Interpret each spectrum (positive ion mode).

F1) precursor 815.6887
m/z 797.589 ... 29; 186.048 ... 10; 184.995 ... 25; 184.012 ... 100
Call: Ion formula probably C47H94N2O6P+. What was isolated is the M+2 isotope of that ion. Elutes at 23.4 min.

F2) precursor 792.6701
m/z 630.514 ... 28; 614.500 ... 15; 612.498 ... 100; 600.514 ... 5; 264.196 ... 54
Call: The ion is C48H90NO7+. A better scan would help confirm this. Elutes at 23.4 min.

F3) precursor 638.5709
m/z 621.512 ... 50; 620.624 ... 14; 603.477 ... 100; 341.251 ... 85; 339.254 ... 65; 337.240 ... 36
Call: Ion formula probably C39H76NO5+. A better scan would help confirm this. Much of the strong signal is not assigned to this ion. Elutes at 23.5 min.

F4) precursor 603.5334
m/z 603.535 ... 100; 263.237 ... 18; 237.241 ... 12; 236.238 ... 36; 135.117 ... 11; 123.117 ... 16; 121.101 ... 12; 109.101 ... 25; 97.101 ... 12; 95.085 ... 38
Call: C39H71O4+; most likely C39H72O5 as [M+H-H2O]+. No structure assigned. Elutes at 23.5 min.
Peak assignments: 95.085 C7H11+; 97.101 C7H13+; 109.101 C8H13+; 121.101 C9H13+; 123.117 C9H15+; 135.117 C10H15+; 263.237 C18H31O+; 603.535 C39H71O4+ (precursor)

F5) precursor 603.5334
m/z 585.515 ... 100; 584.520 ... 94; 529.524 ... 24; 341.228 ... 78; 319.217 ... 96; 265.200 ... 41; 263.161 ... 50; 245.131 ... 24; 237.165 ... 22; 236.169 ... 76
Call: The ion is C39H71O4+. A better scan would help confirm this. Much of the strong signal is not assigned to this ion. Elutes at 23.5 min.

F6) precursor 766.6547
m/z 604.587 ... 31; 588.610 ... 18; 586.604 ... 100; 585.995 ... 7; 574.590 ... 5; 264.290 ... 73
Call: The ion is C46H88NO7+. A better scan would help confirm this. Elutes at 23.5 min.

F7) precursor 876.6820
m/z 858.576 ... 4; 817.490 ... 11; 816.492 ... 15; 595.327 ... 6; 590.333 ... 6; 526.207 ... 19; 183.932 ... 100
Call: Ion formula probably C52H95NO7P+. A better scan would help confirm this. Much of the strong signal is not assigned to this ion. Elutes at 23.7 min.

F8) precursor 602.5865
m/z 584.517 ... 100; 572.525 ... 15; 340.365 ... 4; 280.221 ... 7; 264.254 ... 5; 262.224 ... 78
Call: The ion is C40H76NO2+. A better scan would help confirm this. Much of the strong signal is not assigned to this ion. Elutes at 23.7 min.

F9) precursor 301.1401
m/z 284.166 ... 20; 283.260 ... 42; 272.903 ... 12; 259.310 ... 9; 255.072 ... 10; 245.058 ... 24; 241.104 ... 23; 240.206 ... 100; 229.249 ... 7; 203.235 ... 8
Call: The ion is C16H22NaO4+. Another ion of the same compound would help confirm this. Elutes at 23.8 min.

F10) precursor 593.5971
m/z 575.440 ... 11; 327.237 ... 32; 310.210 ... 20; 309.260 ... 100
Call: The ion is C38H77N2O2+. A better scan would help confirm this. Elutes at 23.9 min.

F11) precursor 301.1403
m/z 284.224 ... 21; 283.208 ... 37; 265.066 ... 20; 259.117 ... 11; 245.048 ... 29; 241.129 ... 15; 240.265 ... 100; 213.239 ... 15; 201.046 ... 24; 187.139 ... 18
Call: The ion is C16H22NaO4+. Another ion of the same compound would help confirm this. Elutes at 24.0 min.

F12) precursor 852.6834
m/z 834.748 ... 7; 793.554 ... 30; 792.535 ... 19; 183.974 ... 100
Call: Ion formula probably C50H95NO7P+. A better scan would help confirm this. Elutes at 24.1 min.

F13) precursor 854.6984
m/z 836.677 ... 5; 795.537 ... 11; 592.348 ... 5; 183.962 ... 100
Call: Ion formula probably C50H97NO7P+. A better scan would help confirm this. Elutes at 24.1 min.

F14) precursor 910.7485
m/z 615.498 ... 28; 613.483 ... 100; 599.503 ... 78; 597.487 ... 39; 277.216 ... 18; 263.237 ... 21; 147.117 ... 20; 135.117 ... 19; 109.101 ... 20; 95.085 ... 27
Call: Ion formula probably C57H100NO7+. Elutes at 24.1 min.
Peak assignments: 95.085 C7H11+; 109.101 C8H13+; 135.117 C10H15+; 147.117 C11H15+; 263.237 C18H31O+; 277.216 C18H29O2+; 597.487 C39H65O4+; 599.503 C39H67O4+; 613.483 C39H65O5+; 615.498 C39H67O5+

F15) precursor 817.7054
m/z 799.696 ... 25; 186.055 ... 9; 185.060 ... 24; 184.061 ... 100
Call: Ion formula probably C47H96N2O6P+. What was isolated is the M+2 isotope of that ion. Elutes at 24.2 min.

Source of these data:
Sample origin: Homo sapiens
Acquired on: LTQ Velos ETD
Study design: Plasma lipidomics (LC-MS/MS) of people in a rare undiagnosed disease network, their relatives and a reference population without known metabolic disease. The design supports comparing patient and family samples against reference individuals, with blanks and NIST plasma QCs monitoring data quality.
Material: blood plasma
Clinical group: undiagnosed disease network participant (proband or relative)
Method: LC-MS/MS lipidomics positive mode
Dataset: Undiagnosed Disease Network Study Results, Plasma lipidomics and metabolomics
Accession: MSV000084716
